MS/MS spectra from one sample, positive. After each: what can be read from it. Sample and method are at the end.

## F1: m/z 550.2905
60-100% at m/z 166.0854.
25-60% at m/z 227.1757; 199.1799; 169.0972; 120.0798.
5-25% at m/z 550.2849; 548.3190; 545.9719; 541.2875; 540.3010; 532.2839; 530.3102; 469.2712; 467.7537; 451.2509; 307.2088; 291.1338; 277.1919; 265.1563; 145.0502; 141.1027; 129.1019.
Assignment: By mass alone: 141.1027 C7H13N2O+, 120.0798 C8H10N+. Often a marker: 120.0798 (phenylalanine immonium); isomers are possible. It comes off at 3.7 min.

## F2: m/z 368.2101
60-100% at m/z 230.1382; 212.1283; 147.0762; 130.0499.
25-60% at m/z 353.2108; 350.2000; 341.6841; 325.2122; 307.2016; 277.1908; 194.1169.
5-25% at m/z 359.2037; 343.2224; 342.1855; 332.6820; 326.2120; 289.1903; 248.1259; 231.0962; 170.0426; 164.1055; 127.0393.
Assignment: Neutral losses: H2O to 350.2000. By mass alone: 130.0499 C5H8NO3+, 127.0393 C6H7O3+. It comes off at 3.2 min.

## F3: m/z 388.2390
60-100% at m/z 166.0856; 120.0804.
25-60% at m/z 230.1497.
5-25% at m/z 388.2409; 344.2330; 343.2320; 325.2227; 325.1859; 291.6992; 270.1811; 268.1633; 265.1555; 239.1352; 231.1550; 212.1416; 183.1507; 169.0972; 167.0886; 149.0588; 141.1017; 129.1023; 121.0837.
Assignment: By mass alone: 129.1023 C6H13N2O+, 120.0804 C8H10N+. Often a marker: 120.0804 (phenylalanine immonium); isomers are possible. It comes off at 3.8 min.

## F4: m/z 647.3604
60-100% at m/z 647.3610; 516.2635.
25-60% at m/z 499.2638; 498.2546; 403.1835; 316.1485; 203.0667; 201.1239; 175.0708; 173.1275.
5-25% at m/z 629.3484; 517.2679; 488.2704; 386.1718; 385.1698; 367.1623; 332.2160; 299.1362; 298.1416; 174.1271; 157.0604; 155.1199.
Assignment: Tentatively CCC(C)C(NC(=O)C(CC(=O)O)NC(=O)C(N)CO)C(=O)NC(CO)C(=O)NC(CC(C)C)C(=O)NC(CC(C)C)C(=O)O or a related isomer (C28H50N6O11, [M+H]+). It comes off at 3.9 min.
Fragment ions: 157.0604 = C6H9N2O3+ | 173.1275 = C8H17N2O2+ | 174.1271 = C12H16N+ | 175.0708 = C6H11N2O4+ | 201.1239 = C9H17N2O3+ | 316.1485 = C13H22N3O6+ | 403.1835 = C16H27N4O8+ | 488.2704 = C21H38N5O8+ | 498.2546 = C22H36N5O8+ | 516.2635 = C22H38N5O9+ | 629.3484 = C28H49N6O10+ loss of H2O | 647.3610 = precursor

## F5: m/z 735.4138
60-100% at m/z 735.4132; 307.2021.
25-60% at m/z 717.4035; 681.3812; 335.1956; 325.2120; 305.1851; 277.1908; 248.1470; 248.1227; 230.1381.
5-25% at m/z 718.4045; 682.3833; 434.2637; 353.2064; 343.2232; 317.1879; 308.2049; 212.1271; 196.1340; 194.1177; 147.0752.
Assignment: Tentative composition C32H59N6O13+. It comes off at 3.1 min.
Fragment ions: 147.0752 = C5H11N2O3+ | 194.1177 = C11H16NO2+ | 196.1340 = C11H18NO2+ | 212.1271 = C11H18NO3+ | 248.1227 = C9H18N3O5+ | 277.1908 = C16H25N2O2+ | 305.1851 = C17H25N2O3+ | 307.2021 = C17H27N2O3+ | 434.2637 = C23H36N3O5+ | 681.3812 = C32H53N6O10+ loss of 3 H2O | 682.3833 = C29H56N5O13+ loss of C3H3N | 717.4035 = C32H57N6O12+ loss of H2O | 735.4132 = precursor

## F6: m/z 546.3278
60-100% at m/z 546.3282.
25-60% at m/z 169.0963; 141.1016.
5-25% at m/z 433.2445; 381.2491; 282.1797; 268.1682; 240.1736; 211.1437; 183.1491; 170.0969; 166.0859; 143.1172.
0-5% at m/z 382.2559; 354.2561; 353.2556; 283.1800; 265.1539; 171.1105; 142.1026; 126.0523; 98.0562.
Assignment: Tentatively CCC(C)C(N)C(=O)N1CCCC1C(=O)NC(C)C(=O)NC(C(=O)NC(Cc1ccccc1)C(=O)O)C(C)C or a related isomer (C28H43N5O6, [M+H]+). It comes off at 3.9 min.
Chance of each structure for C28H43N5O6 [M+H]+: 0.41 CCC(C)C(N)C(=O)N1CCCC1C(=O)NC(C)C(=O)NC(C(=O)NC(Cc1ccccc1)C(=O)O)C(C)C | 0.04 CC(C)CC(N)C(=O)N1CCCC1C(=O)NC(C)C(=O)NC(C(=O)NC(Cc1ccccc1)C(=O)O)C(C)C (in silico) | 0.55 none of these
Fragment ions: 141.1016 = C7H13N2O+ | 143.1172 = C7H15N2O+ | 166.0859 = C9H12NO2+ | 169.0963 = C8H13N2O2+ | 183.1491 = C10H19N2O+ | 211.1437 = C11H19N2O2+ | 240.1736 = C17H22N+ | 265.1539 = C14H21N2O3+ | 268.1682 = C18H22NO+ | 282.1797 = C14H24N3O3+ | 381.2491 = C19H33N4O4+ | 433.2445 = C22H33N4O5+ | 546.3282 = precursor

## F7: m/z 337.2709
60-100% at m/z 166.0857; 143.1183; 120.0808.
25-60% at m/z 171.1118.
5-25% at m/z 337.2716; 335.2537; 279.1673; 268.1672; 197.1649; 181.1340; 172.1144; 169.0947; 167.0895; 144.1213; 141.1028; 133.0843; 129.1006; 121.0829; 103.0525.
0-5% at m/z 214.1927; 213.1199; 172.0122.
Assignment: By mass alone: 120.0808 C8H10N+. Often a marker: 120.0808 (phenylalanine immonium); isomers are possible. It comes off at 3.7 min.

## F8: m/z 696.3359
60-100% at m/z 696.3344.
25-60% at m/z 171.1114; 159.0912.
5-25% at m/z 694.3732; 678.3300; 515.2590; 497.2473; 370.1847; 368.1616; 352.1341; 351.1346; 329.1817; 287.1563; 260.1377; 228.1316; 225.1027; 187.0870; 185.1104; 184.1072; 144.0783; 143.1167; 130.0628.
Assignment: Tentative composition C34H46N7O9+. It comes off at 3.7 min.
Chance of each structure for C34H45N7O9 [M+H]+: 0.23 CC(NC(=O)C(N)C(C)C)C(=O)NCC(=O)NC(C(=O)NC(Cc1c[nH]c2ccccc12)C(=O)NC(Cc1ccc(O)cc1)C(=O)O)C(C)O | 0.08 CC(C)C(NC(=O)C(Cc1ccc(O)cc1)NC(=O)C(Cc1c[nH]c2ccccc12)NC(=O)C(N)C(C)O)C(=O)NC(CCC(N)=O)C(=O)O | 0.69 none of these
Fragment ions: 143.1167 = C7H15N2O+ | 159.0912 = C10H11N2+ | 184.1072 = C8H14N3O2+ | 187.0870 = C11H11N2O+ | 225.1027 = C14H13N2O+ | 228.1316 = C8H16N6O2+• | 287.1563 = C8H23N4O7+ | 515.2590 = C25H35N6O6+ | 696.3344 = precursor

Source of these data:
Species: Homo sapiens
Instrument: maXis
Study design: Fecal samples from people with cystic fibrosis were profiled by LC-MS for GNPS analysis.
Clinical group: cystic fibrosis
Material: feces
Dataset: CF Fecal study
Tags: cystic fibrosis, fecal
